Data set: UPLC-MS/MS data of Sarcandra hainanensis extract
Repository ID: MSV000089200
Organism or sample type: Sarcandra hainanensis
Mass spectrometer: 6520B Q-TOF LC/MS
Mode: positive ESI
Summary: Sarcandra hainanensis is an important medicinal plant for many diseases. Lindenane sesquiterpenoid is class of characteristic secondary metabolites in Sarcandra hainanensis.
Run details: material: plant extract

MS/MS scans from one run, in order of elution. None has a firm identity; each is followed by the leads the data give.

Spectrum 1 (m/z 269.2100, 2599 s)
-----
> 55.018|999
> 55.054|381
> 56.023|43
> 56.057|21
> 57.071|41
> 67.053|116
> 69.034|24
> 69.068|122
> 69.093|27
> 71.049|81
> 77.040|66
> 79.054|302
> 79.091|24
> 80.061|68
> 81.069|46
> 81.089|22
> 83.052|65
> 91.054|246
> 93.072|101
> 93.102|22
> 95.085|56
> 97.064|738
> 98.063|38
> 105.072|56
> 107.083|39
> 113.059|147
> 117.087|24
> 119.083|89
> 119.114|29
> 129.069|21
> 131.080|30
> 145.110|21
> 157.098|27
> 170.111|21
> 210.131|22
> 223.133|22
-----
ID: Ion C16H29O3+, likely [M+H]+ of C16H28O3; structure open. A better scan would help confirm this.
Annotated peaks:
119.083 C9H11+
113.059 C6H9O2+
97.064 C6H9O+
95.085 C7H11+
91.054 C7H7+
81.069 C6H9+
79.054 C6H7+
71.049 C4H7O+
69.068 C5H9+
67.053 C5H7+
57.071 C4H9+
55.054 C4H7+
55.018 C3H3O+

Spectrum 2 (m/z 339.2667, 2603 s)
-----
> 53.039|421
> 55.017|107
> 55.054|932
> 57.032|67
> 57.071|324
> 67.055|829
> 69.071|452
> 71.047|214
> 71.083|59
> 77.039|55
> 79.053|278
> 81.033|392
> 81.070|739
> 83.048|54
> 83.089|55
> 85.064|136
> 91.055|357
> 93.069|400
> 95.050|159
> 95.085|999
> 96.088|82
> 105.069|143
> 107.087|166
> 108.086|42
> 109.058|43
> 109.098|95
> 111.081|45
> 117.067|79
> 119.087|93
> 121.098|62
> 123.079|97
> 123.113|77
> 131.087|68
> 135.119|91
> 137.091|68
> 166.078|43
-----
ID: Candidate ion formulas, none certain: C24H35O+ 0.80; C21H39OS+ 0.09. If C24H35O+: main product ions: 123.079 C8H11O+, 111.081 C7H11O+, 105.069 C8H9+, 95.085 C7H11+, 95.050 C6H7O+, 93.069 C7H9+, 91.055 C7H7+, 85.064 C5H9O+, 83.048 C5H7O+, 81.070 C6H9+, 81.033 C5H5O+, 79.053 C6H7+, 77.039 C6H5+, 71.047 C4H7O+, 69.071 C5H9+, 67.055 C5H7+, 57.071 C4H9+, 55.054 C4H7+, 55.017 C3H3O+, 53.039 C4H5+. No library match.

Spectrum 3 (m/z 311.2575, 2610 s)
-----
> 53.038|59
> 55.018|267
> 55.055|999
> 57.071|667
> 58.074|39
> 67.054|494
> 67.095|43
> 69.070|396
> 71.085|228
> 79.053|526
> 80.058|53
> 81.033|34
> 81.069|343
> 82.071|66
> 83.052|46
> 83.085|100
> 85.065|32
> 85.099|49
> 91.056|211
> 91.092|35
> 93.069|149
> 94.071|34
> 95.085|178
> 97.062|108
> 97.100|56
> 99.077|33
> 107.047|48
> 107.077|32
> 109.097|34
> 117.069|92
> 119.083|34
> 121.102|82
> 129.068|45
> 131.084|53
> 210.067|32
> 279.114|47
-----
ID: A weak lead: FA 18:2;O methyl ester, C19H34O3, [M+H]+.
Annotated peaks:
117.069 C9H9+
97.100 C7H13+
95.085 C7H11+
93.069 C7H9+
83.085 C6H11+
81.069 C6H9+
79.053 C6H7+
71.085 C5H11+
69.070 C5H9+
67.054 C5H7+
57.071 C4H9+
55.055 C4H7+
55.018 C3H3O+
53.038 C4H5+

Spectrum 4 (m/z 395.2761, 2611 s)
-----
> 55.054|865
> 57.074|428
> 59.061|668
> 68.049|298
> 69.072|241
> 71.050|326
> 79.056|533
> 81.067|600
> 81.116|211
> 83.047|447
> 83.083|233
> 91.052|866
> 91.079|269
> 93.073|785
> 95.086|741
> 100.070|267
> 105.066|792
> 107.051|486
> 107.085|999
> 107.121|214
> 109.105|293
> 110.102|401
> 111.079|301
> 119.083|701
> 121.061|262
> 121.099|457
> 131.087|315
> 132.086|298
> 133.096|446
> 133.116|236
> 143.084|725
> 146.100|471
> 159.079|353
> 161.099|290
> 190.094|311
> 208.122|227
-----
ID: The ion is C23H39O5+. Much of the strong signal is not assigned to this ion.

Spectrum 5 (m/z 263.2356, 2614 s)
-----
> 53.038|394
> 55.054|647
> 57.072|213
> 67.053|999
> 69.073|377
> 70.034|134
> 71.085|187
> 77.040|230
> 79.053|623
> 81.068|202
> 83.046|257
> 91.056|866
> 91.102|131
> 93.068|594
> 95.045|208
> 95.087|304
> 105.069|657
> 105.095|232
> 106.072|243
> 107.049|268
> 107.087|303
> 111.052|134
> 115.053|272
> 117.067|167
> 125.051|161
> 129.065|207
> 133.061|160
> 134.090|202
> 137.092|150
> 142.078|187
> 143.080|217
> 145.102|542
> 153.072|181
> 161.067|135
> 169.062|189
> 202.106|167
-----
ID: The ion is C18H31O+. Much of the strong signal is not assigned to this ion.

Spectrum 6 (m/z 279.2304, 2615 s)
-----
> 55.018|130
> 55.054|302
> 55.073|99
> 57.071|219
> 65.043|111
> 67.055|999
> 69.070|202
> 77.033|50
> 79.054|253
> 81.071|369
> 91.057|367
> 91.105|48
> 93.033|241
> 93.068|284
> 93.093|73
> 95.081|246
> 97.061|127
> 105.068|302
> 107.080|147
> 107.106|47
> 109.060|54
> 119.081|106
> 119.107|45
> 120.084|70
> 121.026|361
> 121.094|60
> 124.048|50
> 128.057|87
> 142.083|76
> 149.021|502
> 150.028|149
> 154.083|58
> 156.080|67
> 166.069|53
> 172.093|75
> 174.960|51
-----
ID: The ion is C18H31O2+. Much of the strong signal is not assigned to this ion.

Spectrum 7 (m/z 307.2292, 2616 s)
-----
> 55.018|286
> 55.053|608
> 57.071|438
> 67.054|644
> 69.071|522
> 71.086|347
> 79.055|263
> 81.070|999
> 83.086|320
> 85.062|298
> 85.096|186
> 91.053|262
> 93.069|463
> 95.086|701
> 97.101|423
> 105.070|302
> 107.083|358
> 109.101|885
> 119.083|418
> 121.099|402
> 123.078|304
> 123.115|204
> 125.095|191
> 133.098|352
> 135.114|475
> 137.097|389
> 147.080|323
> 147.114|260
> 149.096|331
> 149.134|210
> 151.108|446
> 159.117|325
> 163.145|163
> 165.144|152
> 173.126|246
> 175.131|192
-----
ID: Candidate ion formulas, none certain: C16H35O3S+ 0.69. The first would be C16H34O3S as [M+H]+. If C16H35O3S+: main product ions: 175.131 C9H19O3+, 137.097 C9H13O+, 125.095 C8H13O+, 123.115 C9H15+, 109.101 C8H13+, 105.070 C8H9+, 97.101 C7H13+, 95.086 C7H11+, 93.069 C7H9+, 91.053 C7H7+, 83.086 C6H11+, 81.070 C6H9+, 79.055 C6H7+, 71.086 C5H11+, 69.071 C5H9+, 67.054 C5H7+, 57.071 C4H9+, 55.053 C4H7+, 55.018 C3H3O+. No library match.

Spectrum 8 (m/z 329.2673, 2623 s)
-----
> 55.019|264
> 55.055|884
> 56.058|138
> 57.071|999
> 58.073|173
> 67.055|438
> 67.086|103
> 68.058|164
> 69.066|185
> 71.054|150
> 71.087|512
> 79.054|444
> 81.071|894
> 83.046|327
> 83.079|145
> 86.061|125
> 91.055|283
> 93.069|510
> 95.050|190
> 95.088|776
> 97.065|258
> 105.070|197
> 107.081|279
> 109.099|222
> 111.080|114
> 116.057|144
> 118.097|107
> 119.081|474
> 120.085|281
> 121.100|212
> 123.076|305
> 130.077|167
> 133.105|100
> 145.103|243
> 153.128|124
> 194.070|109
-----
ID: Ion C19H37O4+, likely [M+H]+ of C19H36O4; structure open.
Annotated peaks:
111.080 C7H11O+
105.070 C8H9+
97.065 C6H9O+
95.050 C6H7O+
93.069 C7H9+
91.055 C7H7+
81.071 C6H9+
79.054 C6H7+
67.055 C5H7+
57.071 C4H9+
55.055 C4H7+
55.019 C3H3O+

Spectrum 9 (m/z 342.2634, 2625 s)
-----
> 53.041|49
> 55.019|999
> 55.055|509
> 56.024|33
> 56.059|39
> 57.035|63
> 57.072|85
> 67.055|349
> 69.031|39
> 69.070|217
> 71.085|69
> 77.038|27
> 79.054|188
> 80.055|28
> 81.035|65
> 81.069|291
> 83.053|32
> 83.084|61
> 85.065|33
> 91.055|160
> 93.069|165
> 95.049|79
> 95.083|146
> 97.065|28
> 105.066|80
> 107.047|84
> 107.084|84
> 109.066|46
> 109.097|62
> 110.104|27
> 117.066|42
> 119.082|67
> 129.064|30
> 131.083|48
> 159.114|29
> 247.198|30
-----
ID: Ion C19H36NO4+, likely [M+NH4]+ of C19H32O4; structure open.
Annotated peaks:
107.084 C8H11+
95.049 C6H7O+
93.069 C7H9+
91.055 C7H7+
83.084 C6H11+
81.069 C6H9+
79.054 C6H7+
71.085 C5H11+
69.070 C5H9+
67.055 C5H7+
57.035 C3H5O+
55.055 C4H7+
55.019 C3H3O+

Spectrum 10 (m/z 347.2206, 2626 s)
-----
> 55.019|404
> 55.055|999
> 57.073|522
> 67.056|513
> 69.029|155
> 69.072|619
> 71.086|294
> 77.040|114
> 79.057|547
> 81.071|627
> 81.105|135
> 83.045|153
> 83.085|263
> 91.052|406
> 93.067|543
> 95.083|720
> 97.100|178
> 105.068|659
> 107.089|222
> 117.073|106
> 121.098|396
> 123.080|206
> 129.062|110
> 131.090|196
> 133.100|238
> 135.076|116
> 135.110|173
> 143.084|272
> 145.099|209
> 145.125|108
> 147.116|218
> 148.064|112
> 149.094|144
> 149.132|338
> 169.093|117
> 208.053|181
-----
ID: Ion C19H32NaO4+, likely [M+Na]+ of C19H32O4; structure open. Another ion of the same compound would help confirm this.
Annotated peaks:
149.132 C11H17+
147.116 C11H15+
123.080 C8H11O+
97.100 C7H13+
83.085 C6H11+
71.086 C5H11+
55.055 C4H7+
55.019 C3H3O+

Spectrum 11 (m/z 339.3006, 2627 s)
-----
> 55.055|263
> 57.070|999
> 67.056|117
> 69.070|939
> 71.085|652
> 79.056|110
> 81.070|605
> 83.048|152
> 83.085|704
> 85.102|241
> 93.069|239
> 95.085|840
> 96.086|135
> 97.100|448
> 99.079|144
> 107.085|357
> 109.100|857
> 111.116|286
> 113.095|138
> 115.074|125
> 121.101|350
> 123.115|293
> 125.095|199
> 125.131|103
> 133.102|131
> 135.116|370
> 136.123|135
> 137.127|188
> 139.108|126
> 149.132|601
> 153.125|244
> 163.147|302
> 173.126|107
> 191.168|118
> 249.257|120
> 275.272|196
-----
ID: Best ion formula, uncertain: C20H39N2O2+.
Annotated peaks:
249.257 C18H33+ (loss of C2H6N2O2)
173.126 C8H17N2O2+
163.147 C12H19+
153.125 C10H17O+
149.132 C11H17+
135.116 C10H15+
125.131 C9H17+
125.095 C8H13O+
115.074 C6H11O2+
113.095 C7H13O+
111.116 C8H15+
109.100 C8H13+
107.085 C8H11+
99.079 C6H11O+
97.100 C7H13+
95.085 C7H11+
93.069 C7H9+
85.102 C6H13+
83.085 C6H11+
83.048 C5H7O+
81.070 C6H9+
71.085 C5H11+
69.070 C5H9+
57.070 C4H9+
55.055 C4H7+

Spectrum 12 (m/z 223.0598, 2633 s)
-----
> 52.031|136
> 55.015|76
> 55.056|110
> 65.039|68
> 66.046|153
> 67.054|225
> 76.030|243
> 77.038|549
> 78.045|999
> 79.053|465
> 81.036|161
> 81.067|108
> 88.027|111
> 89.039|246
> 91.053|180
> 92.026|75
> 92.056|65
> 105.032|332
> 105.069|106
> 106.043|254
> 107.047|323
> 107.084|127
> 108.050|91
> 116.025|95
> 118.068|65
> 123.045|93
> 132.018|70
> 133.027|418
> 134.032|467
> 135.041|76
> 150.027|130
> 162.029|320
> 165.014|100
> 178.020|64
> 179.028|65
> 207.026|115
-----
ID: Likely Isofraxidin, COc1cc2ccc(=O)oc2c(OC)c1O or a close isomer (C11H10O5, [M+H]+). Class: Coumarins and derivatives.
Annotated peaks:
133.027 C8H5O2+ (loss of C3H6O3)
123.045 C7H7O2+
107.084 C8H11+
105.069 C8H9+
105.032 C7H5O+
91.053 C7H7+
89.039 C7H5+
79.053 C6H7+
77.038 C6H5+
67.054 C5H7+
65.039 C5H5+
Ranked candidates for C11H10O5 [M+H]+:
Isofraxidin, COc1cc2ccc(=O)oc2c(OC)c1O: 0.08
Fraxidin, COc1cc2ccc(=O)oc2c(O)c1OC: 0.08
none of these: 0.84

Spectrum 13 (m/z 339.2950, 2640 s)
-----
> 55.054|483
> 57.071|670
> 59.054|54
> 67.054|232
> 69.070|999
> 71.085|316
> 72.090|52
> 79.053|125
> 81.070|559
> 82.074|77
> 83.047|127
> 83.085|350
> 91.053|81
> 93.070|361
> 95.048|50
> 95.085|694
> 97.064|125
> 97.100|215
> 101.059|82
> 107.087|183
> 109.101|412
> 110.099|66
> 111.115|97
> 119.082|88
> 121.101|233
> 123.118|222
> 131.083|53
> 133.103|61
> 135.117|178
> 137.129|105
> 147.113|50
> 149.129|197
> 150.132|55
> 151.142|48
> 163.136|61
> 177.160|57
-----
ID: Fragments with one fitting formula: 135.117 C10H15+, 111.115 C8H15+, 97.100 C7H13+, 95.085 C7H11+, 93.070 C7H9+, 83.085 C6H11+, 81.070 C6H9+, 71.085 C5H11+, 69.070 C5H9+, 67.054 C5H7+, 57.071 C4H9+, 55.054 C4H7+. No formula scored well. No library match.

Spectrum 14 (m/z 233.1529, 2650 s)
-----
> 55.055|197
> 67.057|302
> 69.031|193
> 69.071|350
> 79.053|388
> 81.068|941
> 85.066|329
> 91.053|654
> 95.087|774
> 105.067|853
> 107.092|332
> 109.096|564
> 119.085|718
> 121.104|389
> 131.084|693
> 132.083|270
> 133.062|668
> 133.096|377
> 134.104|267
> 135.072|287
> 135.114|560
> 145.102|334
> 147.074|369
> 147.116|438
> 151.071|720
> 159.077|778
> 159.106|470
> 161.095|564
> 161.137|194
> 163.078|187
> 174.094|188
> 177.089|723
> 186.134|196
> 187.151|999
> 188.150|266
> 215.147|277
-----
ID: The ion is C15H21O2+. Much of the strong signal is not assigned to this ion.

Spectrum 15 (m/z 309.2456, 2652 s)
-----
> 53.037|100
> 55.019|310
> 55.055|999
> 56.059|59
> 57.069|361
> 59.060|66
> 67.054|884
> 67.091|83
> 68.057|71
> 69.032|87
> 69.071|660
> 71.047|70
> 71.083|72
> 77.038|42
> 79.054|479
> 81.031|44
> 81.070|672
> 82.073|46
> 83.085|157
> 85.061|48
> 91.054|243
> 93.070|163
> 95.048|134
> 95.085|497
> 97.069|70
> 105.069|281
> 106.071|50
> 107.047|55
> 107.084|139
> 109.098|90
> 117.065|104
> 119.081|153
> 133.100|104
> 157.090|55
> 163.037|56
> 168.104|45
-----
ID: Fragments with one fitting formula: 95.085 C7H11+, 93.070 C7H9+, 91.054 C7H7+, 83.085 C6H11+, 81.070 C6H9+, 69.071 C5H9+, 67.054 C5H7+, 59.060 C2H7N2+, 57.069 C4H9+, 55.055 C4H7+, 55.019 C3H3O+. Often a marker: 91.054 (benzyl or tropylium); isomers are possible. No formula scored well. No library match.

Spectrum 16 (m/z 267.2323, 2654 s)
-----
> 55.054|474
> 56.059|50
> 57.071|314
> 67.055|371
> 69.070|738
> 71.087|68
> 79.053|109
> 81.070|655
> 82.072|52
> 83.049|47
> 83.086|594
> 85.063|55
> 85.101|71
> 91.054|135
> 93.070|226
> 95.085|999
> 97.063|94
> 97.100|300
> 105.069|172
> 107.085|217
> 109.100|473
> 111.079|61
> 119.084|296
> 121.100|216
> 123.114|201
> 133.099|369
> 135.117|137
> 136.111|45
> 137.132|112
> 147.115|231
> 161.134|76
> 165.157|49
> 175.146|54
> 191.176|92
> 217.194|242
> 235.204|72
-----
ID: The ion is C17H31O2+.
Annotated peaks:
235.204 C16H27O+ (loss of CH4O)
217.194 C16H25+ (loss of CH6O2)
137.132 C10H17+
135.117 C10H15+
119.084 C9H11+
111.079 C7H11O+
109.100 C8H13+
107.085 C8H11+
105.069 C8H9+
97.100 C7H13+
97.063 C6H9O+
95.085 C7H11+
93.070 C7H9+
91.054 C7H7+
85.101 C6H13+
85.063 C5H9O+
83.086 C6H11+
83.049 C5H7O+
81.070 C6H9+
79.053 C6H7+
69.070 C5H9+
67.055 C5H7+
57.071 C4H9+
55.054 C4H7+
